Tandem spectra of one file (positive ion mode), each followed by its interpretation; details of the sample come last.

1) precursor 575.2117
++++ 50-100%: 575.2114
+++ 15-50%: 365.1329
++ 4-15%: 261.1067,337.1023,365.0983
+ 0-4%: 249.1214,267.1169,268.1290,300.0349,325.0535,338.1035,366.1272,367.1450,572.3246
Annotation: Tentative composition C27H36NaO12+. A better scan would help confirm this. RT = 171 s.
Peaks:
- 261.1067 C13H18NaO4+
- 337.1023 C18H18NaO5+
- 365.0983 C19H18NaO6+
- 365.1329 C20H22NaO5+
- 575.2114 C27H36NaO12+ precursor

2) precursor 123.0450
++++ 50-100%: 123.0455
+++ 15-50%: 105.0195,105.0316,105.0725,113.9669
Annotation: The ion is C7H7O2+. A better scan would help confirm this. RT = 171 s

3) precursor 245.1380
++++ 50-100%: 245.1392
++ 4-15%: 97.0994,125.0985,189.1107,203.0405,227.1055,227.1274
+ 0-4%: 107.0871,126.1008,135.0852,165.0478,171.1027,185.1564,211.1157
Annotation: Tentative composition C12H21O5+. RT = 174 s

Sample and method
Source given for the study: environmental samples
Mass spectrometer: maXis
Method: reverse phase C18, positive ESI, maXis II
Setting: temperate forest facility
Material: soil swab near human cadaver
Treatment: cadaver decomposition
Dataset: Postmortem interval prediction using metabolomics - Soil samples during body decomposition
